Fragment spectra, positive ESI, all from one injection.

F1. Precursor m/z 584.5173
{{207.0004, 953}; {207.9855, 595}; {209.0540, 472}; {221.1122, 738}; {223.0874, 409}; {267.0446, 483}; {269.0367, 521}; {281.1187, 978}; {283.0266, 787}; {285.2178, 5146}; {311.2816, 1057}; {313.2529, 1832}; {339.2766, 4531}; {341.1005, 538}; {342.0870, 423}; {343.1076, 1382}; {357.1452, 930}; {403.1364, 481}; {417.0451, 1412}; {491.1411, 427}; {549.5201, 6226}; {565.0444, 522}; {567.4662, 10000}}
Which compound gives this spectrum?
Tentative composition C35H70NO5+. A better scan would help confirm this. Some main peaks are unassigned, so the spectrum may be mixed. Retention time: 57.8 min.

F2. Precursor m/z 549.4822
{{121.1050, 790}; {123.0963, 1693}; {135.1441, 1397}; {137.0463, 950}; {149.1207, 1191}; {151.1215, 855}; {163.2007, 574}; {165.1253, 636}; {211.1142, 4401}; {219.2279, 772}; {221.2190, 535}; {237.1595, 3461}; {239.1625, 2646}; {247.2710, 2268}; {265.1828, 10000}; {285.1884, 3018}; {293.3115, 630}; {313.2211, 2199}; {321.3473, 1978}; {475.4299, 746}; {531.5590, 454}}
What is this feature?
Ion formula C35H65O4+; adduct and structure open. A better scan would help confirm this. Retention time: 57.8 min.

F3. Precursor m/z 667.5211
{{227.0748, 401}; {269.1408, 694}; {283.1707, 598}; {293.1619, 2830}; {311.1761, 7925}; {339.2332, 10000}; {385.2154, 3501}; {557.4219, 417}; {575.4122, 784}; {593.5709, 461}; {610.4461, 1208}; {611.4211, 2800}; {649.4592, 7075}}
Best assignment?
Tentative composition C43H71O5+. A better scan would help confirm this. Retention time: 58.1 min.

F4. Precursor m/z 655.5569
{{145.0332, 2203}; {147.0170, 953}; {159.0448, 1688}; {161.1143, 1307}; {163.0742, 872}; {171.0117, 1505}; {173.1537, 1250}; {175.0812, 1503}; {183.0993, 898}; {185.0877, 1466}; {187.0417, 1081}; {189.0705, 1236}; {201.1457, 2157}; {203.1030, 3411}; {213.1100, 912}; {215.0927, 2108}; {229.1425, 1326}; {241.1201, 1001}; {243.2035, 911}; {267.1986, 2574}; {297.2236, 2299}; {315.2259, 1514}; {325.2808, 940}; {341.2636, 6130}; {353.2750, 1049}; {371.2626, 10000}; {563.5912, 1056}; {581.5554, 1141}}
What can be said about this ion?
Ion formula C43H75O4+; adduct and structure open. A better scan would help confirm this. Some main peaks are unassigned, so the spectrum may be mixed. Retention time: 58.3 min.

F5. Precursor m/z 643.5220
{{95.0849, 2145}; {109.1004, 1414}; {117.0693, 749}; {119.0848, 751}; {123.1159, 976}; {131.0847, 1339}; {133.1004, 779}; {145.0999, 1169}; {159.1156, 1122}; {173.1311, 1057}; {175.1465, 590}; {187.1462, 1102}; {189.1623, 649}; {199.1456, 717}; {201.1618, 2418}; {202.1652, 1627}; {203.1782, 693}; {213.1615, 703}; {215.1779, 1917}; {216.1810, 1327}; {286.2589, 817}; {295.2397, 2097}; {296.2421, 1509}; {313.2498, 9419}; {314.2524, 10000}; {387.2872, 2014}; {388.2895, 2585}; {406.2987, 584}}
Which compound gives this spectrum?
Ion formula C41H71O5+; adduct and structure open. Class: Glycerolipids. Retention time: 58.4 min.
Peak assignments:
m/z 387.2872 C25H39O3+
m/z 313.2498 C22H33O+
m/z 295.2397 C22H31+
m/z 215.1779 C16H23+
m/z 213.1615 C16H21+
m/z 203.1782 C15H23+
m/z 201.1618 C15H21+
m/z 189.1623 C14H21+
m/z 187.1462 C14H19+
m/z 175.1465 C13H19+
m/z 173.1311 C13H17+
m/z 159.1156 C12H15+
m/z 145.0999 C11H13+
m/z 133.1004 C10H13+
m/z 131.0847 C10H11+
m/z 123.1159 C9H15+
m/z 119.0848 C9H11+
m/z 117.0693 C9H9+
m/z 109.1004 C8H13+
m/z 95.0849 C7H11+

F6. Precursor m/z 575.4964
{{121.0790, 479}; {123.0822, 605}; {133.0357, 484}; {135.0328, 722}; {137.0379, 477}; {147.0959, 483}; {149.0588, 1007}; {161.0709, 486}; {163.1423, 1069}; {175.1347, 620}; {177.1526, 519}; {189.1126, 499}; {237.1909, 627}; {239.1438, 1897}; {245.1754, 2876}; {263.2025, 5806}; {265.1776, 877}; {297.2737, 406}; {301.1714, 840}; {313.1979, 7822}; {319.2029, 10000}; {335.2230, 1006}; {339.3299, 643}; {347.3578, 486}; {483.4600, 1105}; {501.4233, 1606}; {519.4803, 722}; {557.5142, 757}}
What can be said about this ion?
Ion formula C37H67O4+; adduct and structure open. A better scan would help confirm this. Retention time: 58.4 min.

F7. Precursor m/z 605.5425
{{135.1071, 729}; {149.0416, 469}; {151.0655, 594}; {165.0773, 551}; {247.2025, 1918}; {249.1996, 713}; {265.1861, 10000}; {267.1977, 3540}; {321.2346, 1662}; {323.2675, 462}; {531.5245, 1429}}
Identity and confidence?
Ion formula C39H73O4+; adduct and structure open. A better scan would help confirm this. Retention time: 58.4 min.

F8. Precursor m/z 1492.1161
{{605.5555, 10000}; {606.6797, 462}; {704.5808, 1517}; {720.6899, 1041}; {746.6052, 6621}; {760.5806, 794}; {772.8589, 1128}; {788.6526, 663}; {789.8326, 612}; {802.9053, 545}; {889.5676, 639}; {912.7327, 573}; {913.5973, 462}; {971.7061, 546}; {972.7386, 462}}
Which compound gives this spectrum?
Tentative composition C82H161N2O16P2+. Another ion of the same compound would help confirm this. Some main peaks are unassigned, so the spectrum may be mixed. Retention time: 58.5 min.

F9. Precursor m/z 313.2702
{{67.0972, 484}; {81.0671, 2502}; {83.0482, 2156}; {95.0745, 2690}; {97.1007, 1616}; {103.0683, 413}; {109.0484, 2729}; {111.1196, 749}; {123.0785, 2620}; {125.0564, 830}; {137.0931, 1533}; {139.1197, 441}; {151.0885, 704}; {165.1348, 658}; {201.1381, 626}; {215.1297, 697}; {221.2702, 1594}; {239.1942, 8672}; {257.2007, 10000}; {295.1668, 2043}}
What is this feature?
Ion formula C19H37O3+; adduct and structure open. A better scan would help confirm this. Some main peaks are unassigned, so the spectrum may be mixed. Retention time: 58.5 min.

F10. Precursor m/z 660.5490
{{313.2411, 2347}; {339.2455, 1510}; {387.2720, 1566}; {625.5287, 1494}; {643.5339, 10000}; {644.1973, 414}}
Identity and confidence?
Ion formula C41H74NO5+; adduct and structure open. A better scan would help confirm this. Retention time: 58.5 min.

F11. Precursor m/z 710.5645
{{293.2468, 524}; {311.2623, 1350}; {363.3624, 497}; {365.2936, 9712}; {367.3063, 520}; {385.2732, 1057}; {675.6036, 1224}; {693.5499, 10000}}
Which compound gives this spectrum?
Tentative composition C45H76NO5+. Another ion of the same compound would help confirm this. Retention time: 58.5 min.

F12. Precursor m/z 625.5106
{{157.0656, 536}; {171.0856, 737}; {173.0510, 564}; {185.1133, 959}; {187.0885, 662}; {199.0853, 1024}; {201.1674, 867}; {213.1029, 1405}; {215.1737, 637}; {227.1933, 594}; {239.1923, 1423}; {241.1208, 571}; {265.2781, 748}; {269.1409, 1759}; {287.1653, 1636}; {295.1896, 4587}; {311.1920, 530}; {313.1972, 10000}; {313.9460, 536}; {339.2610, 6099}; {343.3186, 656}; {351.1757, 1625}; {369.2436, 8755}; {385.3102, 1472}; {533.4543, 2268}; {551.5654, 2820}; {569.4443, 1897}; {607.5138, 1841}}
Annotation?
Ion formula C41H69O4+; adduct and structure open. A better scan would help confirm this. Retention time: 58.5 min.

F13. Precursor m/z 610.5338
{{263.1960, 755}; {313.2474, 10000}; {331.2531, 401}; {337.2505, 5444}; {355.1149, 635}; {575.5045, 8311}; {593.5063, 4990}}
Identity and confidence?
Tentative composition C37H72NO5+. A better scan would help confirm this. Some main peaks are unassigned, so the spectrum may be mixed. Retention time: 58.6 min.

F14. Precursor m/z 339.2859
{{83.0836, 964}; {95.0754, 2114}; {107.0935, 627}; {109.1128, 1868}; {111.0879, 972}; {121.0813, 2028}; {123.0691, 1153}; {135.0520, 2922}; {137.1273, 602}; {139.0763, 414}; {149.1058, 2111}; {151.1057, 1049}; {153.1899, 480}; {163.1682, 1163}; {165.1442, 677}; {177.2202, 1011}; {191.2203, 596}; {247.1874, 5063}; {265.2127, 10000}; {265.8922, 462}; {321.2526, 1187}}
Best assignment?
Ion formula C21H39O3+; adduct and structure open. A better scan would help confirm this. Some main peaks are unassigned, so the spectrum may be mixed. Retention time: 58.6 min.

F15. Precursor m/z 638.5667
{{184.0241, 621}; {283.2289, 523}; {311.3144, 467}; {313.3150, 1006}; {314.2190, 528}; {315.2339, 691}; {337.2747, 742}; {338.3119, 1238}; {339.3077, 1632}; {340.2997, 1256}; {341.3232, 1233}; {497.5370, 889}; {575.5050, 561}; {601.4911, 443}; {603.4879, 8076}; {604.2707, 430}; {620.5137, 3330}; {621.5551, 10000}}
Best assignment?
Tentative composition C39H76NO5+. A better scan would help confirm this. Some main peaks are unassigned, so the spectrum may be mixed. Retention time: 58.7 min.

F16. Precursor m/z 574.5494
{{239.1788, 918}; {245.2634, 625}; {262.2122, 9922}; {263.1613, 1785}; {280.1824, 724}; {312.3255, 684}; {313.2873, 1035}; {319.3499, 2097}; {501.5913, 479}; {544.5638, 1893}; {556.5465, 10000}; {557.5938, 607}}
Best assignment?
Ion formula C38H72NO2+; adduct and structure open. A better scan would help confirm this. Some main peaks are unassigned, so the spectrum may be mixed. Retention time: 58.7 min.

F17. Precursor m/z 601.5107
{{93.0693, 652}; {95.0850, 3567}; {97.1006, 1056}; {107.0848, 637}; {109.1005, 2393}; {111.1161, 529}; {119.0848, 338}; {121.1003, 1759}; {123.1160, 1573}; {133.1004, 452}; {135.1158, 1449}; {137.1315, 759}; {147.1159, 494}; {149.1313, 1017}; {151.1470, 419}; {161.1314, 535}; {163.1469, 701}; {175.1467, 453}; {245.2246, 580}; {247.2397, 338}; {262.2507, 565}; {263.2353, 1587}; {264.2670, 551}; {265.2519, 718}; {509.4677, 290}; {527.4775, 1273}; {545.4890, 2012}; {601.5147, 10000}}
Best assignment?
Likely formula C39H70O5 ([M+H-H2O]+, ion C39H69O4+). Retention time: 58.7 min.
Peak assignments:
m/z 601.5147 precursor
m/z 545.4890 C36H65O3+ (loss of C3H4O)
m/z 527.4775 C36H63O2+ (loss of C3H6O2)
m/z 509.4677 C36H61O+ (loss of C3H8O3)
m/z 263.2353 C18H31O+
m/z 247.2397 C18H31+
m/z 245.2246 C18H29+
m/z 175.1467 C13H19+
m/z 163.1469 C12H19+
m/z 161.1314 C12H17+
m/z 151.1470 C11H19+
m/z 149.1313 C11H17+
m/z 147.1159 C11H15+
m/z 137.1315 C10H17+
m/z 135.1158 C10H15+
m/z 133.1004 C10H13+
m/z 123.1160 C9H15+
m/z 121.1003 C9H13+
m/z 119.0848 C9H11+
m/z 111.1161 C8H15+
m/z 109.1005 C8H13+
m/z 107.0848 C8H11+
m/z 97.1006 C7H13+
m/z 95.0850 C7H11+
m/z 93.0693 C7H9+

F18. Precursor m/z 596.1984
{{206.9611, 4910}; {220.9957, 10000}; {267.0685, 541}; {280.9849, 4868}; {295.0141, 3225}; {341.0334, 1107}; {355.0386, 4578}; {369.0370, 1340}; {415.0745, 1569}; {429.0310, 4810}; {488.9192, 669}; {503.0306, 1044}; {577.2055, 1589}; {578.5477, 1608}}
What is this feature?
Likely siloxane background ion. A better scan would help confirm this. Retention time: 58.8 min.

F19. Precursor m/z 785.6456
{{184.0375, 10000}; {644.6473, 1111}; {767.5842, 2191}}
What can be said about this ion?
Likely the lipid SM 40:2;O2 (C45H89N2O6P, [M+H]+). Retention time: 58.8 min.
Peak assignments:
m/z 184.0375 C11H6NO2+

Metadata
Source: Mus musculus
Run details: strain: C57BL/6J; method: LC-MS/MS lipidomics, HSS T3 column, Velos Orbitrap, positive mode; material: lung
Title: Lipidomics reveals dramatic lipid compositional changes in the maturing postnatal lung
